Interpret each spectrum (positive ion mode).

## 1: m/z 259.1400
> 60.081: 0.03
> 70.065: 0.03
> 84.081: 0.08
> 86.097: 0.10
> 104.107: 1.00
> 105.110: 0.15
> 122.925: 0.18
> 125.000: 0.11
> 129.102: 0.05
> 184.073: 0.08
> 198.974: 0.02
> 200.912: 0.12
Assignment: By mass alone: 104.107 C5H14NO+, 86.097 C5H12N+, 84.081 C5H10N+. Formula candidates: C10H19N4O4+, score 0.13. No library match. Retention time: 13 s.

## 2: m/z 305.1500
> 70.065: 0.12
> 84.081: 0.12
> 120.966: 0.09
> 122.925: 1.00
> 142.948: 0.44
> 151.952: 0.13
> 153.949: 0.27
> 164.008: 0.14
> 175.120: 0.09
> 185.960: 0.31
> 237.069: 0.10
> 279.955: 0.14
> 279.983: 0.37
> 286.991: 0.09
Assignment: Ion formula probably C16H21N2O4+. This spectrum alone may not be enough to confirm it. Some main peaks are unassigned, so the spectrum may be mixed. Retention time: 14 s.

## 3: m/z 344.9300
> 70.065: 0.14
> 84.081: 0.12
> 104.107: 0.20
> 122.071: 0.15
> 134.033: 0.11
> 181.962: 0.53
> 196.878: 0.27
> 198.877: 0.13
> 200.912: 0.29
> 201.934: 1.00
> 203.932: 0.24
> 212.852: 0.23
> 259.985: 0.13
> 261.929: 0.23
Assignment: Likely inorganic or metal-containing ion. Retention time: 15 s.

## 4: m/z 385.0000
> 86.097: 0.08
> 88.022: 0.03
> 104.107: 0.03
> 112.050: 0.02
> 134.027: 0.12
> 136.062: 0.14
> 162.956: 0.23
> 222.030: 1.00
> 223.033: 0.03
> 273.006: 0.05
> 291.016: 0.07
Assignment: By mass alone: 136.062 C5H6N5+, 86.097 C5H12N+. No confident formula. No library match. Retention time: 17 s.

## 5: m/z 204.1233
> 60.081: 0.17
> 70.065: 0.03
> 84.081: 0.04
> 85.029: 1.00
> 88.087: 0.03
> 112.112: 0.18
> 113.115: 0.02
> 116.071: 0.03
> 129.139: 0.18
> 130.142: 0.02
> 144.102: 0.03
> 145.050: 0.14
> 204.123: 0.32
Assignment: [M]+ of C9H18NO4; a weak lead is Acetylcarnitine, CC(=O)OC(CC(=O)O)C[N+](C)(C)C or something close to it. Retention time: 17 s.
Chance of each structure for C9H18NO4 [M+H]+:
Acetylcarnitine, CC(=O)OC(CC(=O)O)C[N+](C)(C)C: 30%
something else: 70%
Peak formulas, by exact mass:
60.081 C3H10N+
85.029 C4H5O2+
112.112 C7H14N+ loss of C2H4O4
145.050 C6H9O4+ loss of C3H9N
204.123 C9H18NO4+ (precursor)

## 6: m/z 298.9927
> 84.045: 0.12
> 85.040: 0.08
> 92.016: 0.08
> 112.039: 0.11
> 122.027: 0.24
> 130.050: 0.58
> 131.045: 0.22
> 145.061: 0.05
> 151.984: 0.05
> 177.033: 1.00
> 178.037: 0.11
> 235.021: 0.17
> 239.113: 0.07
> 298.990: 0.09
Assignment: By mass alone: 85.040 C3H5N2O+, 84.045 C4H6NO+. No confident formula. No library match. Retention time: 18 s.

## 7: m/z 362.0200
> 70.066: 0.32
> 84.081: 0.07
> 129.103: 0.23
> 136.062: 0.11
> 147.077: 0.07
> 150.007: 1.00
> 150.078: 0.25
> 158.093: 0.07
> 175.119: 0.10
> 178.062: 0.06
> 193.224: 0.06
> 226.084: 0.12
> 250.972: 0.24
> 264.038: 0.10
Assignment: By mass alone: 147.077 C5H11N2O3+, 129.103 C6H13N2O+, 84.081 C5H10N+, 70.066 C4H8N+. No confident formula. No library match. Retention time: 19 s.

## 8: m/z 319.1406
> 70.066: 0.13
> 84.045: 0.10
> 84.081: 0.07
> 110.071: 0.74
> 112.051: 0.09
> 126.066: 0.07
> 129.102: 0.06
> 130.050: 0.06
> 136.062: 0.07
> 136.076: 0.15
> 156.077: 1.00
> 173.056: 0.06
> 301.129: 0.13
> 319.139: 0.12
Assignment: [M+H]+ of C15H18N4O4; probably YH dipeptide, NC(Cc1ccc(O)cc1)C(=O)NC(Cc1cnc[nH]1)C(=O)O or a near isomer. Likely class: Carboxylic acids and derivatives. Retention time: 19 s.
Chance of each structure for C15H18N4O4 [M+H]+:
YH dipeptide, NC(Cc1ccc(O)cc1)C(=O)NC(Cc1cnc[nH]1)C(=O)O: 71%
histidyltyrosine, NC(Cc1cnc[nH]1)C(=O)NC(Cc1ccc(O)cc1)C(=O)O: 4%
something else: 25%
Peak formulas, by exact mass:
70.066 C4H8N+
84.045 C4H6NO+
84.081 C5H10N+
110.071 C5H8N3+
112.051 C4H6N3O+
126.066 C5H8N3O+
129.102 C6H13N2O+
130.050 C5H8NO3+
136.076 C8H10NO+
156.077 C6H10N3O2+
173.056 C6H9N2O4+
301.129 C15H17N4O3+ loss of H2O
319.139 C15H19N4O4+ (precursor)

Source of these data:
Organism or sample type: Mus musculus
MS platform: Q Exactive
Study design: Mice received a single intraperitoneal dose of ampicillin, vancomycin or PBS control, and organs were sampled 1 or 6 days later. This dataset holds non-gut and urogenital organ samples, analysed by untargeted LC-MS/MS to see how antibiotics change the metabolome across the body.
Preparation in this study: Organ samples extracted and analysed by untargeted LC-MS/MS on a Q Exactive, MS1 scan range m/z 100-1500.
Sample: sex: female; material: spleen
Data set: ABX 3D Mouse Plates 22-28
Keywords: 3DMouse
MassIVE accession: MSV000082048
